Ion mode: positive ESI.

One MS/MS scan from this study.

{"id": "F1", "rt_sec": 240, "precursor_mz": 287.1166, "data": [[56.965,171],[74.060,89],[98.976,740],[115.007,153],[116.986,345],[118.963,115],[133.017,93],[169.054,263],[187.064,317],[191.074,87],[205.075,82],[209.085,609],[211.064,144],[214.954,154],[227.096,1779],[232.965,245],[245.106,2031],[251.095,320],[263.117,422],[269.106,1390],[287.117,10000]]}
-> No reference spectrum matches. Formula candidates: C10H25O5P2+ (score 0.32, explains 66%). Precursor loses H2O to 269.106, 2 H2O to 251.095, C2H2O to 245.106, C2H4O2 to 227.096.
